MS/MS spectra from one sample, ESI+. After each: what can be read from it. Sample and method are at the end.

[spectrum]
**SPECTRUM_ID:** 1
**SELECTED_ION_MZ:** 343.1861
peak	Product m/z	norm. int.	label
1	110.0701	5	C5H8N3+
2	112.0843	4
3	120.0826	3
4	125.0702	4	C6H9N2O+
5	127.0883	3
6	129.1015	3	C6H13N2O+
7	130.0627	42
8	141.0606	2
9	152.0752	2
10	153.0645	10	C7H9N2O2+
11	155.0785	31	C5H9N5O+•
12	156.0839	3
13	157.0742	3
14	167.9759	2
15	170.0585	13	C11H8NO+
16	197.0981	2
17	198.1081	2
18	244.1667	3
19	284.1365	24
20	285.1411	4
21	326.1587	6	C17H20N5O2+ (NH3 lost)
22	343.1847	100	C17H23N6O2+ precursor
Ion formula probably C17H23N6O2+. This scan alone may not settle the call. Confidence 0.66. Retention 1.0 min.
Possible structures for C17H22N6O2 [M+H]+ (probability): 0.11 NC(N)=NCCCC1NC(=O)C(Cc2c[nH]c3ccccc23)NC1=O; 0.89 none of these

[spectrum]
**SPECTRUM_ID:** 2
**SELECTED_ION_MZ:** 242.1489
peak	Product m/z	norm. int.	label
1	84.0441	24	C4H6NO+
2	86.0929	23
3	121.9903	5
4	124.0053	4
5	129.0605	7
6	129.0989	5
7	141.0966	3
8	197.0786	4
9	197.1275	100	C10H17N2O2+ (CH3NO lost)
10	198.1253	5
11	212.9513	6
12	216.0860	5
13	225.1213	61	C11H17N2O3+ (NH3 lost)
14	226.1243	6
15	227.1264	6
16	234.0735	6
17	235.0601	6
18	242.1491	4	C11H20N3O3+ precursor
Ion C11H20N3O3+, likely [M+H]+ of C11H19N3O3; structure open. This scan alone may not settle the call. Confidence 0.74. Retention 1.0 min.

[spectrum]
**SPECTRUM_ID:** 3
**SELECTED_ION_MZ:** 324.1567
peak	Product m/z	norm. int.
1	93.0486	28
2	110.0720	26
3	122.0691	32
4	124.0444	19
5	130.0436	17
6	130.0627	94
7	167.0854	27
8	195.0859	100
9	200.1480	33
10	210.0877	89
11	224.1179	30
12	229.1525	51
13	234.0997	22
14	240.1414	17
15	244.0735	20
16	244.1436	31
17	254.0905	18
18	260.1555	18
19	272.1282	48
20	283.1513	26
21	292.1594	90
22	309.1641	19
Ion formula probably C20H22NO3+. This scan alone may not settle the call. Retention 0.9 min.

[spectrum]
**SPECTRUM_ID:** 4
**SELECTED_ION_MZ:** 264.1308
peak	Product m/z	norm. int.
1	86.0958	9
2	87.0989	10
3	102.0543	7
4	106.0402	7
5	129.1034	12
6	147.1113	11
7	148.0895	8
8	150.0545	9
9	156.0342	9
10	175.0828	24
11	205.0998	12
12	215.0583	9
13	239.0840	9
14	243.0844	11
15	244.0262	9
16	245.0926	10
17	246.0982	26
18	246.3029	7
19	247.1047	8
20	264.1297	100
Composition C11H19N3NaO3+; not identified further. Another ion of the same compound would help confirm this. Retention 1.1 min.

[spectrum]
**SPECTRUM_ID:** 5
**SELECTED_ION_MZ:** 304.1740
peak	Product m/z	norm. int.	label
1	86.0945	5
2	91.0528	7	C7H7+
3	98.0591	11	C5H8NO+
4	120.0806	9	C8H10N+
5	121.0788	4
6	129.0988	8
7	130.0605	4	C4H8N3O2+
8	132.1003	5
9	143.1166	4	C7H15N2O+
10	145.0525	4	C9H7NO+•
11	146.0579	4	C7H6N4+•
12	147.0922	5	C9H11N2+
13	150.0549	4	C8H8NO2+
14	157.0925	4
15	171.1078	4
16	189.1237	4
17	200.1009	9
18	217.1330	12	C13H17N2O+ (C2H5N3O lost)
19	240.1358	4	C14H16N4+•
20	245.1266	38	C14H17N2O2+ (CH5N3 lost)
21	246.1371	8	C14H18N2O2+•
22	304.1749	100	C15H22N5O2+ precursor
Tentatively N=C(N)NCCCC1NC(=O)C(Cc2ccccc2)NC1=O or a related isomer (C15H21N5O2, [M+H]+). This scan alone may not settle the call. Confidence 0.59. Retention 0.8 min.
Possible structures for C15H21N5O2 [M+H]+ (probability): 0.59 N=C(N)NCCCC1NC(=O)C(Cc2ccccc2)NC1=O; 0.41 none of these

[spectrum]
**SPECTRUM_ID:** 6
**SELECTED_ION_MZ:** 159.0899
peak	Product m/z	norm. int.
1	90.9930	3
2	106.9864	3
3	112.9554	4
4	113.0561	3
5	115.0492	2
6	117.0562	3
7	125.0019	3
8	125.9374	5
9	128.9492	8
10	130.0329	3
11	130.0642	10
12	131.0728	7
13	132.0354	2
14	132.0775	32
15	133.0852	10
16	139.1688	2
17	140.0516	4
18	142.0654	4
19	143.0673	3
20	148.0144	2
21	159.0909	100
Precursor loses HCN to 132.0775. Retention 0.9 min.

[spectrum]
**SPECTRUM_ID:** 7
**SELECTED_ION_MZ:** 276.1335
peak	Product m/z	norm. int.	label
1	84.0426	16
2	84.0726	3
3	86.0571	7
4	86.0958	4
5	120.0784	100
6	121.0800	4
7	136.0710	3
8	146.0571	3
9	170.9512	3
10	172.0588	3
11	178.9643	4
12	186.0900	4	C12H12NO+ (C2H6N2O2 lost)
13	203.1192	3
14	229.9989	5
15	231.1101	48
16	232.1151	7
17	258.1104	3
18	258.1597	3
19	259.1056	55	C14H15N2O3+ (NH3 lost)
20	260.1112	16
21	272.1369	4
Ion C14H18N3O3+, likely [M+H]+ of C14H17N3O3; structure open. This scan alone may not settle the call. Confidence 0.87. Retention 1.2 min.

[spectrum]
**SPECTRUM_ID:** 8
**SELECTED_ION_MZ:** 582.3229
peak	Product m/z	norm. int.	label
1	84.0418	8
2	84.0804	9	C5H10N+
3	116.0676	3
4	129.0661	5	C5H9N2O2+
5	129.1011	63	C6H13N2O+
6	139.0847	5
7	147.0732	2
8	215.1361	14
9	226.1566	5
10	227.1619	4
11	240.1307	7
12	241.1365	2
13	254.1498	4	C12H20N3O3+
14	264.1103	3
15	343.2315	5
16	350.2345	2
17	363.0636	2
18	397.1375	2
19	465.2455	3
20	469.1526	2
21	564.3101	3	C26H42N7O7+ (H2O lost)
22	582.3212	100	C26H44N7O8+ precursor
Ion C26H44N7O8+, likely [M+H]+ of C26H43N7O8; structure open. This scan alone may not settle the call. Confidence 0.73. Retention 0.8 min.
Possible structures for C26H43N7O8 [M+H]+ (probability): 0.15 CC(C)C(NC(=O)C1CCCN1C(=O)C(CCCCN)NC(=O)C(CCC(N)=O)NC(=O)C1CCC(=O)N1)C(=O)O (in silico); 0.85 none of these

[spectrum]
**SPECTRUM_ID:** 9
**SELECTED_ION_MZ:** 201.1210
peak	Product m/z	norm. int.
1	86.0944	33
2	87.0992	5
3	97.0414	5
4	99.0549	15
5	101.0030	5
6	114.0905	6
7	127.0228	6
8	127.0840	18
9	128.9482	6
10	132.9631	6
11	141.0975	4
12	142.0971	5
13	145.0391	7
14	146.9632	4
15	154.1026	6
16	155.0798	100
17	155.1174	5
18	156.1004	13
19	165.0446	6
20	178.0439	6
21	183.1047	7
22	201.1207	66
Precursor loses C2H6O to 155.0798. By mass alone: 99.0549 C4H7N2O+. Retention 0.9 min.

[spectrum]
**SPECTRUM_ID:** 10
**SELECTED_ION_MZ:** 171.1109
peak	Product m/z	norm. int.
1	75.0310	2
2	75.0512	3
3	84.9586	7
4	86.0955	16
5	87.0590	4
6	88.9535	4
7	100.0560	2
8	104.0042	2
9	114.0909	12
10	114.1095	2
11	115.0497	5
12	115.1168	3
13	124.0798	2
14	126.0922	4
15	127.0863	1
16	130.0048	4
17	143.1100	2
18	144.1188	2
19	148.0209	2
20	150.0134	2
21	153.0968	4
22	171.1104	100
By mass alone: 86.0955 C5H12N+. Commonly read as 86.0955 (leucine or isoleucine immonium), though other structures fit. Retention 1.0 min.

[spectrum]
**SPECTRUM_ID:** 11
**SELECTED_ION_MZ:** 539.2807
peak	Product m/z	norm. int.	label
1	127.0843	35
2	128.0861	6
3	142.0469	5	C4H6N4O2+•
4	143.0815	4	C6H11N2O2+
5	155.0803	17	C7H11N2O2+
6	156.0825	8
7	195.2326	5
8	215.1364	28
9	222.1222	5	C11H16N3O2+
10	224.0774	4
11	268.1247	12	C7H18N5O6+
12	272.1533	7
13	285.0105	4	C8H5N4O8+
14	286.1407	5
15	299.0672	4
16	325.1486	8	C14H21N4O5+
17	328.1021	5	C14H18NO8+
18	371.0414	4
19	385.2086	12
20	415.1778	5
21	482.2637	15
22	539.2823	100	C24H39N6O8+ precursor
Ion C24H39N6O8+, likely [M+H]+ of C24H38N6O8; structure open. Class: Polypeptides. This scan alone may not settle the call. Confidence 0.90. Retention 1.3 min.
Possible structures for C24H38N6O8 [M+H]+ (probability): 0.16 CC(C)C(NC(=O)C1CCCN1C(=O)CNC(=O)C1CC(O)CN1C(=O)C1CCCN1C(=O)CN)C(=O)O (in silico); 0.84 none of these

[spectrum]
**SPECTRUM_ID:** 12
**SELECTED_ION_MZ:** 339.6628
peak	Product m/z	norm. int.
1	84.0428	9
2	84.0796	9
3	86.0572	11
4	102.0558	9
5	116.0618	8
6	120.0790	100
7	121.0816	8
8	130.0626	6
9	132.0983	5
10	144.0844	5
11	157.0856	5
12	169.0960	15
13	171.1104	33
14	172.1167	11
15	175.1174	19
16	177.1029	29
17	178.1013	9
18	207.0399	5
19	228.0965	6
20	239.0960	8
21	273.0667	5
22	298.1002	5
By mass alone: 102.0558 C4H8NO2+, 84.0796 C5H10N+. Retention 1.0 min.

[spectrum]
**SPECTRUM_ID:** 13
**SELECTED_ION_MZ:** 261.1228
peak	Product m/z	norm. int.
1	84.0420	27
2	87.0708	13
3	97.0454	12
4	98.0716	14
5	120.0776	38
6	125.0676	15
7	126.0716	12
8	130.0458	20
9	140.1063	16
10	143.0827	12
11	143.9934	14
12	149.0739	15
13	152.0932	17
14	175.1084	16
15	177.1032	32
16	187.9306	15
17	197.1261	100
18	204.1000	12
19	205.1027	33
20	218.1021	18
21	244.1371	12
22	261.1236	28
Ion formula probably C14H17N2O3+. Much of the strong signal is not assigned to this ion. Retention 1.3 min.

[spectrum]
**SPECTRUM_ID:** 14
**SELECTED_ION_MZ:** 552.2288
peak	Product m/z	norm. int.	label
1	85.0340	4
2	91.0524	6
3	136.0744	72	C8H10NO+
4	137.0765	8
5	159.0741	8
6	187.0735	5
7	203.1012	100	C8H15N2O4+
8	204.1055	12
9	205.1001	3
10	350.1310	6
11	366.1615	8	C12H24N5O8+
12	462.2048	3
13	466.2277	4
Tentatively CC(NC(=O)C(N)CC(=O)O)C(=O)NC(Cc1ccc(O)cc1)C(=O)N1CCCC1C(=O)NC(CO)C(=O)O or a related isomer (C24H33N5O10, [M+H]+). Confidence 0.52. Retention 0.9 min.
Possible structures for C24H33N5O10 [M+H]+ (probability): 0.52 CC(NC(=O)C(N)CC(=O)O)C(=O)NC(Cc1ccc(O)cc1)C(=O)N1CCCC1C(=O)NC(CO)C(=O)O; 0.48 none of these

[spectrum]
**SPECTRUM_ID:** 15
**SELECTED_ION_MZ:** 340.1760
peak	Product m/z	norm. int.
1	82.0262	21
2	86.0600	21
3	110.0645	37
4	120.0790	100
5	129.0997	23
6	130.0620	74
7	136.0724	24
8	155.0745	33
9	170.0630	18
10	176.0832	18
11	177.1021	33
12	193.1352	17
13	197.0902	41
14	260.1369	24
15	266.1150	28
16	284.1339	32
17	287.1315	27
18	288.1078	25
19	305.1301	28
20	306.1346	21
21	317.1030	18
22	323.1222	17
Ion formula probably C18H22N5O2+. This scan alone may not settle the call. Retention 0.9 min.

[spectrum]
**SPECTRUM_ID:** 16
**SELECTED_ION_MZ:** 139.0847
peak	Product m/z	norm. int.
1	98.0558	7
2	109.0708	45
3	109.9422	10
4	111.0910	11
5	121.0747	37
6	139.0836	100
Precursor loses H2O to 121.0747. By mass alone: 111.0910 C6H11N2+. Retention 0.8 min.

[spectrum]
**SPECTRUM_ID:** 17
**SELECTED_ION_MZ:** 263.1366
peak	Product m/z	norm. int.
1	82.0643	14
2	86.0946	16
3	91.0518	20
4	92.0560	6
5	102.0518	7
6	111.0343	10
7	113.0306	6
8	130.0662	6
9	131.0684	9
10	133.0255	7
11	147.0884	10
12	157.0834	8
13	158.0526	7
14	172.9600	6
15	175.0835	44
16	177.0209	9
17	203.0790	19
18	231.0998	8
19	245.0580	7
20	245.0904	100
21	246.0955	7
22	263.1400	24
Ion formula probably C14H19N2O3+. This scan alone may not settle the call. Much of the strong signal is not assigned to this ion. Retention 1.1 min.

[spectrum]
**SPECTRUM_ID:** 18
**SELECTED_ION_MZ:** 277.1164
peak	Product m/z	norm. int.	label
1	79.0514	4
2	86.0587	26	C4H8NO+
3	91.0536	6	C7H7+
4	98.0467	4
5	107.0455	44	C2H7N2O3+
6	114.0556	11	C5H8NO2+
7	115.0569	6
8	119.0452	3	C3H7N2O3+
9	125.0725	7
10	129.0671	3
11	136.0748	57	C8H10NO+
12	137.0796	6
13	143.0773	7
14	147.0417	4
15	164.0753	5
16	170.0617	8
17	171.0760	11	C7H11N2O3+
18	186.0807	4
19	242.0838	3
20	249.1179	12
21	270.1652	4
22	277.1171	100	C14H17N2O4+ precursor
Tentatively cyclo(3-Hydroxy-Pro-Tyr), O=C1NC(Cc2ccc(O)cc2)C(=O)N2CC(O)CC12 or a related isomer (C14H16N2O4, [M+H]+). Confidence 0.65. Retention 0.8 min.
Possible structures for C14H16N2O4 [M+H]+ (probability): 0.65 cyclo(3-Hydroxy-Pro-Tyr), O=C1NC(Cc2ccc(O)cc2)C(=O)N2CC(O)CC12; 0.35 none of these

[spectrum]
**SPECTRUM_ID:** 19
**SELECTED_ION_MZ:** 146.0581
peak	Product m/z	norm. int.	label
1	91.0513	18
2	115.0417	4
3	118.0620	63	C6H9NNa+ (CO lost)
4	122.0153	4
5	127.0392	2
6	146.0580	100	C7H9NNaO+ precursor
Ion C7H9NNaO+, likely [M+Na]+ of C7H9NO; structure open. Confidence 0.76. Retention 0.9 min.
Possible structures for C7H9NO [M+Na]+ (probability): 0.14 4-(Methylamino)phenol, CNc1ccc(O)cc1; 0.86 none of these

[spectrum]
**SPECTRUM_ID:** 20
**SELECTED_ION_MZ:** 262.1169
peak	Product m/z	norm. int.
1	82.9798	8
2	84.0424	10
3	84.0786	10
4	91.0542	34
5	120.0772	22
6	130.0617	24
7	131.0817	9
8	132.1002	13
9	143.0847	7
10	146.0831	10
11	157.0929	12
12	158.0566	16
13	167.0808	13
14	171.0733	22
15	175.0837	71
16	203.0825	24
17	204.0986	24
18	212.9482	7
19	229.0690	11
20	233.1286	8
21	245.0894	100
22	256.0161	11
Composition C13H16N3O3+; not identified further. This scan alone may not settle the call. Retention 1.1 min.

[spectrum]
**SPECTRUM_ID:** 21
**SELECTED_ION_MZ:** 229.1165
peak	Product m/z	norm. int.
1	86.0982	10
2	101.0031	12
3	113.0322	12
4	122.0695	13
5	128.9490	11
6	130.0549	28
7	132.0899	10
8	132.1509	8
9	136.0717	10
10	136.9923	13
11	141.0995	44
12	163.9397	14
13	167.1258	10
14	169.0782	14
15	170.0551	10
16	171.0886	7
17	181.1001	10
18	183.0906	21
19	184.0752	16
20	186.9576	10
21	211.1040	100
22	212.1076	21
Composition C10H17N2O4+; not identified further. This scan alone may not settle the call. Retention 1.2 min.

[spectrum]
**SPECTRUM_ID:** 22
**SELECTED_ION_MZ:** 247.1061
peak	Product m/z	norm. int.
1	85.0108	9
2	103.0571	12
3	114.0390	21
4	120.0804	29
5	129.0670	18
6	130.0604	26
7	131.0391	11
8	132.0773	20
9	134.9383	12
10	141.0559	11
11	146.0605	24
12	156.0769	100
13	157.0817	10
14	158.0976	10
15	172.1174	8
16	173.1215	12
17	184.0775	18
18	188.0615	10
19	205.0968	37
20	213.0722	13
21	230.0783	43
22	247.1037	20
Composition C13H15N2O3+; not identified further. This scan alone may not settle the call. Retention 1.3 min.

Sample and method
Study organism: Homo sapiens
MS platform: maXis
Study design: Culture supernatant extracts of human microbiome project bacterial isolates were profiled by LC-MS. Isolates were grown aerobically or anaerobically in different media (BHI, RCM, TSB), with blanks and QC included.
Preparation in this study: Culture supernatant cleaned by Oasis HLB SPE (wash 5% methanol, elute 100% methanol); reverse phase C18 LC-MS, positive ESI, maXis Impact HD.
Setting: anaerobic
Material: culture supernatant
Medium: brain heart infusion broth
Strain: Bifidobacterium breve HPH0326
Extract: SPE, 100% methanol elution
Method: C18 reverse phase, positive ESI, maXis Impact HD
Dataset: HMP cultures full set
Tags: bacteria, cultures, gut
Accession: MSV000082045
